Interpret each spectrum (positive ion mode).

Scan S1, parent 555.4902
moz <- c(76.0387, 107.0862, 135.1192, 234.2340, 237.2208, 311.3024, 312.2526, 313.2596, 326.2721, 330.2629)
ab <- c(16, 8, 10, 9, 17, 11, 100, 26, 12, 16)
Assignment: Tentative composition C36H63N2O2+. A better scan would help confirm this. Much of the strong signal is not assigned to this ion. It comes off at 575 s.

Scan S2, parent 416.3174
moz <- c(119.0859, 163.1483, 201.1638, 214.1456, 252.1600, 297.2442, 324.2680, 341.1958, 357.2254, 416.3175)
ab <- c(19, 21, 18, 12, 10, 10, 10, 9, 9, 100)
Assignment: Tentative composition C26H42NO3+. It comes off at 587 s.

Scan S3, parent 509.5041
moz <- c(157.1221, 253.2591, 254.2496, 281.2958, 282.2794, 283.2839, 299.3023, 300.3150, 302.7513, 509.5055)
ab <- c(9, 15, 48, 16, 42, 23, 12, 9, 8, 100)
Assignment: Tentative composition C32H65N2O2+. A better scan would help confirm this. It comes off at 580 s.

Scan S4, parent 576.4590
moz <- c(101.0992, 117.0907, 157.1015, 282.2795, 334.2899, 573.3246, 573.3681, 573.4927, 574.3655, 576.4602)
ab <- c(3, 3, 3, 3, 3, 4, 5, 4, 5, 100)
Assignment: Tentative composition C33H63NNaO5+. This ion alone may not settle the call. It comes off at 574 s.

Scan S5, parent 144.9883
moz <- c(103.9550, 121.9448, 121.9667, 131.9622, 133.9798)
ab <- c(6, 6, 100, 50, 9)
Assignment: Likely inorganic or metal-containing ion. Estimated probability 0.80. It comes off at 605 s.

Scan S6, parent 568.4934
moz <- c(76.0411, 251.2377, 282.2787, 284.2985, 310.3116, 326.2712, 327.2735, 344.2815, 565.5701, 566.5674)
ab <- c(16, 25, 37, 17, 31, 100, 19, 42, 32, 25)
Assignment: Composition C34H66NO5+; not identified further. A better scan would help confirm this. It comes off at 583 s.

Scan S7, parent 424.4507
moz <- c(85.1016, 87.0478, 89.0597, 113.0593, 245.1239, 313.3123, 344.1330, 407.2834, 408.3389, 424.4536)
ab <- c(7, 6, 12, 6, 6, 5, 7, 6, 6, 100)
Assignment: Tentative composition C28H58NO+. A better scan would help confirm this. It comes off at 598 s.

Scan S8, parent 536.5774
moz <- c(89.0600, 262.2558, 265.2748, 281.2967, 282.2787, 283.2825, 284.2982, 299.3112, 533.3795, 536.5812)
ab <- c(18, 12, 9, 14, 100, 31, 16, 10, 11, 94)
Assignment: Fragments with one fitting formula: 89.0600 C4H9O2+. It comes off at 573 s.

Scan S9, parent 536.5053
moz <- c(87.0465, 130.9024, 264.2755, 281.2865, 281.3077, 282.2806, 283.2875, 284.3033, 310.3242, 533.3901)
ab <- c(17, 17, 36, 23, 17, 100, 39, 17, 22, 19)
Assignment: Composition C34H66NO3+; not identified further. A better scan would help confirm this. It comes off at 571 s.

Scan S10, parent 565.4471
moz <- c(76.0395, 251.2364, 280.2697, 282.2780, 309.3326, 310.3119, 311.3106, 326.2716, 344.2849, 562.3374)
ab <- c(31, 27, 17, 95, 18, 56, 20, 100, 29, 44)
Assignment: Fragments with one fitting formula: 76.0395 C2H6NO2+. It comes off at 585 s.

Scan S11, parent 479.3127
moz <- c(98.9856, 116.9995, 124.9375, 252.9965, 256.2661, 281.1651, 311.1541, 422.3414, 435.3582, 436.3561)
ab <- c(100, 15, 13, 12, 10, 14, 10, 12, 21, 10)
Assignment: Tentative composition C24H48O7P+. It comes off at 591 s.

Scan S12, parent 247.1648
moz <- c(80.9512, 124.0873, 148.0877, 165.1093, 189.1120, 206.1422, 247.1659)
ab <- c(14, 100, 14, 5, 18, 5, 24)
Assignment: Tentative composition C12H19N6+. Estimated probability 0.74. It comes off at 596 s.
Peaks: 124.0873 C6H10N3+; 189.1120 C10H13N4+; 247.1659 precursor

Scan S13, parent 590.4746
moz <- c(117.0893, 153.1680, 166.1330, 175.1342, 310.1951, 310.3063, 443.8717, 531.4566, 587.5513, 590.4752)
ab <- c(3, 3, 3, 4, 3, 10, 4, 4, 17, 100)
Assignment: Tentative composition C36H64NO5+. A better scan would help confirm this. It comes off at 585 s.

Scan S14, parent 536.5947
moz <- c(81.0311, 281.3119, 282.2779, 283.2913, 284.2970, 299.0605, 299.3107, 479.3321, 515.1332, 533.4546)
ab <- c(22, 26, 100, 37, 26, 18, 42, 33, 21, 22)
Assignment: Unassigned. It comes off at 576 s.

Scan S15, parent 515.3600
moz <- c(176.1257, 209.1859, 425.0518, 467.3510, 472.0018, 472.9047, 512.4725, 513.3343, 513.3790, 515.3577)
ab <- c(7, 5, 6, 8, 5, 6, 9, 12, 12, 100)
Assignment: Tentative composition C28H51O8+. A better scan would help confirm this. It comes off at 601 s.

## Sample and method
Organism: Homo sapiens
Acquired on: maXis
Study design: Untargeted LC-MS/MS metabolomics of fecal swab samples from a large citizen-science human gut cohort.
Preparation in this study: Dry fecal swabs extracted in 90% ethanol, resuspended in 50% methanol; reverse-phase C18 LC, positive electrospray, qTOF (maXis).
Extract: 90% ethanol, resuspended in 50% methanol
Clinical group: healthy
Material: feces
Study: AmericanGut3K dataset
Accession: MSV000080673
